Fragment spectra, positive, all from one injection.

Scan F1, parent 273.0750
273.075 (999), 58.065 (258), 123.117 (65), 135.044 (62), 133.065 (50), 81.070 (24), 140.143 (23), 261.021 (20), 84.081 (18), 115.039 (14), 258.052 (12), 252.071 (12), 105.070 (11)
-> Tentative composition C15H13O5+. Elutes at 133 s.

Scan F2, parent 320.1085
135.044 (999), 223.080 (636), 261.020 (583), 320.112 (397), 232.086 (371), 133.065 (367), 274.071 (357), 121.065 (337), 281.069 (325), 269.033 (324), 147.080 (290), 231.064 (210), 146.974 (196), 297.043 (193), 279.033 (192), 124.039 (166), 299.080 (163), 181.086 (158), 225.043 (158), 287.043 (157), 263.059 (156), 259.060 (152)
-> Reads as metal adduct ion. Elutes at 141 s.

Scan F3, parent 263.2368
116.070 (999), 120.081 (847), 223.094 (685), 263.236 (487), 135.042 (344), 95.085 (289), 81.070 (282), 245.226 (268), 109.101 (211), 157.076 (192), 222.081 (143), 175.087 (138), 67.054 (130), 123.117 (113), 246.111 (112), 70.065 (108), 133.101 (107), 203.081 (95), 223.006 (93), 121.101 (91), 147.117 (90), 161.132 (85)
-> Mass differences fit H2O to 245.226. Fragments with one fitting formula: 161.132 C12H17+, 147.117 C11H15+, 133.101 C10H13+, 123.117 C9H15+, 121.101 C9H13+, 109.101 C8H13+, 95.085 C7H11+, 81.070 C6H9+, 67.054 C5H7+. Elutes at 127 s.

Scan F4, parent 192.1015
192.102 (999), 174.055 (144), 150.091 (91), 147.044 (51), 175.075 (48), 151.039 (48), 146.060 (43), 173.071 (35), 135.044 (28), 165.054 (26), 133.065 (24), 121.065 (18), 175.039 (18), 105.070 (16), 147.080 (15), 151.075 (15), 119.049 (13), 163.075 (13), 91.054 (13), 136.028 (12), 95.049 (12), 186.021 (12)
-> Composition C11H14NO2+; not identified further. This scan alone may not settle the call. Elutes at 128 s.
Annotated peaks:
  m/z 192.102 C11H14NO2+ (precursor)
  m/z 175.075 C11H11O2+
  m/z 163.075 C10H11O2+
  m/z 151.075 C9H11O2+
  m/z 150.091 C9H12NO+
  m/z 147.080 C10H11O+
  m/z 147.044 C9H7O2+
  m/z 146.060 C9H8NO+
  m/z 135.044 C8H7O2+
  m/z 133.065 C9H9O+
  m/z 121.065 C8H9O+
  m/z 119.049 C8H7O+
  m/z 105.070 C8H9+
  m/z 95.049 C6H7O+
  m/z 91.054 C7H7+

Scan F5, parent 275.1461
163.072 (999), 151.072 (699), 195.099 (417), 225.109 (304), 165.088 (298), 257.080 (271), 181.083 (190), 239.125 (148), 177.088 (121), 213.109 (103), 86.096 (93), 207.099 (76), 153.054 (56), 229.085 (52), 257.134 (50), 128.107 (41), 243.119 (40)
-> Tentative composition C9H19N6O4+. Elutes at 136 s.
Candidates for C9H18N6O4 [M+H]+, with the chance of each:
  COCN(CO)c1nc(N)nc(N(CO)COC)n1 (in silico), p=9%
  COCN(COC)c1nc(N)nc(N(CO)CO)n1, p=7%
  COCNc1nc(NCOC)nc(N(CO)CO)n1, p=4%
  something else, p=80%
Annotated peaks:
  m/z 243.119 C8H15N6O3+
  m/z 239.125 C9H15N6O2+
  m/z 225.109 C8H13N6O2+
  m/z 213.109 C7H13N6O2+
  m/z 207.099 C8H11N6O+
  m/z 195.099 C7H11N6O+
  m/z 181.083 C6H9N6O+
  m/z 177.088 C7H9N6+
  m/z 165.088 C6H9N6+
  m/z 163.072 C6H7N6+
  m/z 86.096 C5H12N+

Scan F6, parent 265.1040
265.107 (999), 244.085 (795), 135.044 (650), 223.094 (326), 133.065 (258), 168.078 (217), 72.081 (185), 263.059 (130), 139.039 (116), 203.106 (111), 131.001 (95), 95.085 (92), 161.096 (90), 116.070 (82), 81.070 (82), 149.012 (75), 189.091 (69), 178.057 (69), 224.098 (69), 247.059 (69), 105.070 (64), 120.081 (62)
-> Mass differences fit C2H2O to 223.094. Fragments with one fitting formula: 139.039 C7H7O3+, 120.081 C8H10N+, 116.070 C5H10NO2+, 105.070 C8H9+, 95.085 C7H11+, 81.070 C6H9+, 72.081 C4H10N+. Elutes at 133 s.

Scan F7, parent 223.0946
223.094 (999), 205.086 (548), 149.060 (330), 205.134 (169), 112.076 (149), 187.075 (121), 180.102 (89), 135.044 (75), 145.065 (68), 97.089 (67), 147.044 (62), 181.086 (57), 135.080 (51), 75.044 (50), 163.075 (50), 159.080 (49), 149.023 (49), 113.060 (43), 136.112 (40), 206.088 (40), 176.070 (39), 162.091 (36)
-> Tentative composition C10H16NaO4+. This scan alone may not settle the call. Elutes at 118 s.

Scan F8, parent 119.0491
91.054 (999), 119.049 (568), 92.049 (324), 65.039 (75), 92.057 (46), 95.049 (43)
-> Composition C8H7O+; not identified further. Elutes at 120 s.
Candidates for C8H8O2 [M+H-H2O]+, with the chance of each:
  Phenylacetic acid, O=C(O)Cc1ccccc1, p=30%
  something else, p=70%
Annotated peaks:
  m/z 119.049 C8H7O+ (precursor)
  m/z 91.054 C7H7+
  m/z 65.039 C5H5+

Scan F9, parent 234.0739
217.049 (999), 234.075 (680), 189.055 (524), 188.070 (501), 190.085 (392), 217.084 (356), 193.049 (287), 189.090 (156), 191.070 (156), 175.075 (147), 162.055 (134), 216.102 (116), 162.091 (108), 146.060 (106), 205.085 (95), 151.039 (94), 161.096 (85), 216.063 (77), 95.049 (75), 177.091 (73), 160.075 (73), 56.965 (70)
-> Mass differences fit CO2 to 190.085. Fragments with one fitting formula: 95.049 C6H7O+. Elutes at 120 s.

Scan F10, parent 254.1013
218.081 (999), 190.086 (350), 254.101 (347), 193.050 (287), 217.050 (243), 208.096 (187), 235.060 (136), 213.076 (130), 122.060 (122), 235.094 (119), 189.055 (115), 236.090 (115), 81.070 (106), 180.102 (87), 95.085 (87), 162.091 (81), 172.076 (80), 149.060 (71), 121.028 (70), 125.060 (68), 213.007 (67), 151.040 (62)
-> Ion C12H16NO5+, likely [M+H]+ of C12H15NO5; structure open. Elutes at 118 s.
Annotated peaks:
  m/z 254.101 C12H16NO5+ (precursor)
  m/z 218.081 C12H12NO3+
  m/z 213.076 C10H13O5+
  m/z 208.096 C11H14NO3+
  m/z 193.050 C10H9O4+
  m/z 190.086 C11H12NO2+
  m/z 189.055 C11H9O3+
  m/z 180.102 C10H14NO2+
  m/z 172.076 C11H10NO+
  m/z 162.091 C10H12NO+
  m/z 151.040 C8H7O3+
  m/z 149.060 C9H9O2+
  m/z 125.060 C7H9O2+
  m/z 122.060 C7H8NO+
  m/z 121.028 C7H5O2+
  m/z 95.085 C7H11+
  m/z 81.070 C6H9+

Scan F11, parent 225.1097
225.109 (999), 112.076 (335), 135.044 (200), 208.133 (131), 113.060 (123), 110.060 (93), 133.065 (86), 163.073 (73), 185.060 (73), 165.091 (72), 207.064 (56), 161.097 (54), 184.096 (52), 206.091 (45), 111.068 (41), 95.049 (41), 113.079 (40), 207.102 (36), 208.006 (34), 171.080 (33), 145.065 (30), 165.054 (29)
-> Tentative composition C10H18NaO4+. This scan alone may not settle the call. Elutes at 118 s.

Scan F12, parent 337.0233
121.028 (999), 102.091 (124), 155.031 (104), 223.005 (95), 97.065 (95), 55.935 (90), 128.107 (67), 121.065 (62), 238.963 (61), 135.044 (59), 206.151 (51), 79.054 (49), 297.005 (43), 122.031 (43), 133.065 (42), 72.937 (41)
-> Tentative formulas, best first: C12H9N4O6S+ (67% of fragment height). Fragments with one fitting formula: 128.107 C7H14NO+, 121.065 C8H9O+, 102.091 C5H12NO+, 97.065 C6H9O+. Elutes at 129 s.

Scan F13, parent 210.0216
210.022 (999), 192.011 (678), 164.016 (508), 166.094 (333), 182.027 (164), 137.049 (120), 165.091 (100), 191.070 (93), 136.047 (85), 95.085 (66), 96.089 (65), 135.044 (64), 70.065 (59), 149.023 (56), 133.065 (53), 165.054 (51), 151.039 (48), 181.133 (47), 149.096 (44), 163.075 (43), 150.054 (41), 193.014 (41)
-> Tentative composition C9H8NO3S+. Elutes at 138 s.
Annotated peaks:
  m/z 210.022 C9H8NO3S+ (precursor)
  m/z 192.011 C9H6NO2S+
  m/z 182.027 C8H8NO2S+
  m/z 164.016 C8H6NOS+
  m/z 151.039 C8H7O3+
  m/z 150.054 C8H8NO2+
  m/z 149.023 C8H5O3+
  m/z 135.044 C8H7O2+

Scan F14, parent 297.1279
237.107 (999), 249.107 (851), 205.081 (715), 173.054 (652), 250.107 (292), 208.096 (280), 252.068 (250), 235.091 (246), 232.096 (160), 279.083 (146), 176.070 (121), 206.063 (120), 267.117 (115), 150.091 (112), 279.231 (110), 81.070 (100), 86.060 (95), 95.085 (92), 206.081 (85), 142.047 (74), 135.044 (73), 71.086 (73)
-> Tentative composition C9H18N6NaO4+. This scan alone may not settle the call. Elutes at 139 s.
Candidates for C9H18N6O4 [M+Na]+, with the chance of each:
  COCN(CO)c1nc(N)nc(N(CO)COC)n1 (in silico), p=8%
  COCN(COC)c1nc(N)nc(N(CO)CO)n1, p=5%
  COCNc1nc(NCOC)nc(N(CO)CO)n1, p=4%
  something else, p=83%
Annotated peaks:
  m/z 267.117 C8H16N6NaO3+
  m/z 249.107 C8H14N6NaO2+
  m/z 237.107 C7H14N6NaO2+
  m/z 235.091 C7H12N6NaO2+
  m/z 205.081 C6H10N6NaO+
  m/z 142.047 C4H9NNaO3+
  m/z 86.060 C4H8NO+
  m/z 71.086 C5H11+

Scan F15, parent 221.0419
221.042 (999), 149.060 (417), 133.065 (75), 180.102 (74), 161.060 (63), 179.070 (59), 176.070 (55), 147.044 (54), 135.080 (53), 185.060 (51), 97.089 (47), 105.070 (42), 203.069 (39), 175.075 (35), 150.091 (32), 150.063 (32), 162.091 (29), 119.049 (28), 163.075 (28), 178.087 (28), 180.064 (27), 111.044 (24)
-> Tentative composition C9H10NaO5+. This scan alone may not settle the call. Elutes at 117 s.
Annotated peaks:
  m/z 221.042 C9H10NaO5+ (precursor)
  m/z 147.044 C9H7O2+
  m/z 119.049 C8H7O+
  m/z 111.044 C6H7O2+

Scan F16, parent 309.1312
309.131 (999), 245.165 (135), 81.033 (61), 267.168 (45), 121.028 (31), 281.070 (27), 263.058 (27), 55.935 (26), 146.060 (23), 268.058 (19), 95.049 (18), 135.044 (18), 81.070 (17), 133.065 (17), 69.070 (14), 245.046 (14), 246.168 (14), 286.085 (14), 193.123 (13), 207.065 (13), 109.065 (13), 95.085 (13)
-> Tentative composition C14H22NaO6+. This scan alone may not settle the call. Elutes at 126 s.

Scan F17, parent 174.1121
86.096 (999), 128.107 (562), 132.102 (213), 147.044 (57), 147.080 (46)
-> Tentatively N-acetyl-l-leucine, CC(=O)NC(CC(C)C)C(=O)O or a related isomer (C8H15NO3, [M+H]+). Likely class: Carboxylic acids and derivatives. Elutes at 126 s.
Candidates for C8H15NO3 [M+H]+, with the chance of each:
  N-acetyl-l-leucine, CC(=O)NC(CC(C)C)C(=O)O, p=63%
  N-Acetyl-allo-isoleucine, CCC(C)C(NC(C)=O)C(=O)O, p=6%
  N-acetyl-d-norleucine, CCCCC(NC(C)=O)C(=O)O, p=6%
  something else, p=25%
Annotated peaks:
  m/z 132.102 C6H14NO2+
  m/z 128.107 C7H14NO+
  m/z 86.096 C5H12N+

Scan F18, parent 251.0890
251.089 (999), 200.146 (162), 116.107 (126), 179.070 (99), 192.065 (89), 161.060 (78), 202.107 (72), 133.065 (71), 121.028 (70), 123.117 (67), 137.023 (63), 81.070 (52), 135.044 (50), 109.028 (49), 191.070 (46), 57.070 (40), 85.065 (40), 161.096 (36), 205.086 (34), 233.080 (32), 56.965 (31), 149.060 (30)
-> Ion C11H16NaO5+, likely [M+Na]+ of C11H16O5; structure open. This scan alone may not settle the call. Elutes at 121 s.
Annotated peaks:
  m/z 251.089 C11H16NaO5+ (precursor)
  m/z 191.070 C11H11O3+
  m/z 179.070 C10H11O3+
  m/z 161.060 C10H9O2+
  m/z 149.060 C9H9O2+
  m/z 137.023 C7H5O3+
  m/z 135.044 C8H7O2+
  m/z 133.065 C9H9O+
  m/z 123.117 C9H15+
  m/z 121.028 C7H5O2+
  m/z 109.028 C6H5O2+
  m/z 85.065 C5H9O+
  m/z 81.070 C6H9+
  m/z 57.070 C4H9+

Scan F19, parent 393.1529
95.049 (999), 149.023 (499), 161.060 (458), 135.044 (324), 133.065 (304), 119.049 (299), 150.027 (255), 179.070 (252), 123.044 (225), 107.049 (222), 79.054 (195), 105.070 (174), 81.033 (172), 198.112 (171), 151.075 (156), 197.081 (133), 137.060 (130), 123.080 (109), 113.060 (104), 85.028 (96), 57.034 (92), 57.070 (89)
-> Tentative composition C20H25O8+. Elutes at 130 s.
Candidates, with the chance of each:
  Vermiculine, CC(=O)CC1CCC(=O)C=CC(=O)OC(CC(C)=O)CCC(=O)C=CC(=O)O1 as [M+H]+, p=19%
  Diplopyrone, CC(O)C1C=CC2OC(=O)C=CC2O1 as [2M+H]+, p=10%
  Diplobifuranylone D, CC(O)C1C=CC(C2C=CC(=O)O2)O1 as [2M+H]+, p=3%
  something else, p=68%
Annotated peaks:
  m/z 197.081 C10H13O4+
  m/z 179.070 C10H11O3+
  m/z 161.060 C10H9O2+
  m/z 151.075 C9H11O2+
  m/z 149.023 C8H5O3+
  m/z 137.060 C8H9O2+
  m/z 135.044 C8H7O2+
  m/z 133.065 C9H9O+
  m/z 123.080 C8H11O+
  m/z 123.044 C7H7O2+
  m/z 119.049 C8H7O+
  m/z 113.060 C6H9O2+
  m/z 107.049 C7H7O+
  m/z 105.070 C8H9+
  m/z 95.049 C6H7O+
  m/z 85.028 C4H5O2+
  m/z 81.033 C5H5O+
  m/z 79.054 C6H7+
  m/z 57.070 C4H9+
  m/z 57.034 C3H5O+

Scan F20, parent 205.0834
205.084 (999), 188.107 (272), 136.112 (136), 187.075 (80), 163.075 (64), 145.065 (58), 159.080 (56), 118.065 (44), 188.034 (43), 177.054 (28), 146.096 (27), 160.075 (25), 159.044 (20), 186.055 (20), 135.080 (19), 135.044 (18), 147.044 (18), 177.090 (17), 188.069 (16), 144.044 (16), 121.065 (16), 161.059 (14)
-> Tentative composition C10H14NaO3+. This scan alone may not settle the call. Elutes at 135 s.

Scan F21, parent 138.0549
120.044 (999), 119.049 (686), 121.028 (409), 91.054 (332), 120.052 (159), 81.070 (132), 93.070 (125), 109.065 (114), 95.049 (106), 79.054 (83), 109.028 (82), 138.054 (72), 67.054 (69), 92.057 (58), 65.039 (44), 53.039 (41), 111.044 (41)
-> Composition C7H8NO2+; not identified further. Elutes at 139 s.

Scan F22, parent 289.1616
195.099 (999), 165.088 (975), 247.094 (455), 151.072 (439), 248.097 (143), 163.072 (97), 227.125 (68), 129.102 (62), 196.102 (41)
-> Ion C10H21N6O4+, likely [M+H]+ of C10H20N6O4; structure open. Elutes at 136 s.

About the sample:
MS platform: Q Exactive
Sample: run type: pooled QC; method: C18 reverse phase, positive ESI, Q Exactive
Study: Chemical and Genetic Fungal Diversity
Repository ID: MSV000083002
